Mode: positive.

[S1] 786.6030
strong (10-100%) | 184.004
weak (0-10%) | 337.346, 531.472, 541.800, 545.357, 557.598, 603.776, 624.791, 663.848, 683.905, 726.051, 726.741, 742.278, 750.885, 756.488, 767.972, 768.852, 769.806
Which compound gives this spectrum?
Best ion formula, uncertain: C44H85NO8P+. A better scan would help confirm this. RT = 80.7 min

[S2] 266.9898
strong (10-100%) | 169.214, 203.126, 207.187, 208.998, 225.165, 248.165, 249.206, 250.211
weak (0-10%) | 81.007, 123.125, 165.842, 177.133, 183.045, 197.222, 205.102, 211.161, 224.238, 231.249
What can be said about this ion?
Reads as inorganic or metal-containing ion. A better scan would help confirm this. (p = 0.78). RT = 80.8 min

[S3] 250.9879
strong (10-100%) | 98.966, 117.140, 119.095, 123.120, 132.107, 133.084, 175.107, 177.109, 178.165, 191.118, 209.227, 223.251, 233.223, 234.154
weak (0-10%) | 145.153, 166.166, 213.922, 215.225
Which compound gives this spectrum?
Reads as inorganic or metal-containing ion. A better scan would help confirm this. (p = 0.78). RT = 80.9 min

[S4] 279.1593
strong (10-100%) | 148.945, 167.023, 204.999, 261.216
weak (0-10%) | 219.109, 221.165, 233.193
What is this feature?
Ion formula C16H23O4+; adduct and structure open. A better scan would help confirm this. Some main peaks are unassigned, so the spectrum may be mixed. RT = 81.0 min

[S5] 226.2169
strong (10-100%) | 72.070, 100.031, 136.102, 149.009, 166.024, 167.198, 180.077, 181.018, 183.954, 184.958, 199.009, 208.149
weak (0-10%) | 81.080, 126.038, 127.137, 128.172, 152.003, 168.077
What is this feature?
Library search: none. No formula scored well. RT = 81.1 min

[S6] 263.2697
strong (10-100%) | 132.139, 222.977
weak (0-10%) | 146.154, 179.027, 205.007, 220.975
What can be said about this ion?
Best ion formula, uncertain: C14H35N2O2+. (p = 0.81). RT = 81.1 min.
Assigned peaks: 132.139: C7H18NO+ loss of C7H17NO

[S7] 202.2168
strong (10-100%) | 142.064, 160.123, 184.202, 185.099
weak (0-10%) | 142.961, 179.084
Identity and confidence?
Best ion formula, uncertain: C12H28NO+. Some main peaks are unassigned, so the spectrum may be mixed. RT = 81.2 min

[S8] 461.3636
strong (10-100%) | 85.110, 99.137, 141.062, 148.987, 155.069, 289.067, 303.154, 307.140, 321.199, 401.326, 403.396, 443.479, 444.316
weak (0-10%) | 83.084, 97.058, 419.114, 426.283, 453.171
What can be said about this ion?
Best ion formula, uncertain: C29H49O4+. A better scan would help confirm this. Some main peaks are unassigned, so the spectrum may be mixed. RT = 81.2 min

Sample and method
Organism or sample type: Homo sapiens
Mass spectrometer: LTQ Orbitrap Velos
Preparation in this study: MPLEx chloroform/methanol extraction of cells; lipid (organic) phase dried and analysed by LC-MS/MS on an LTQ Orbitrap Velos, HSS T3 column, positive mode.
Material: primary lung fibroblasts
Time: 24 h
Treatment: icMERS-CoV infection
Method: lipidomics LC-MS/MS, positive mode, HSS T3, LTQ Orbitrap Velos
Study: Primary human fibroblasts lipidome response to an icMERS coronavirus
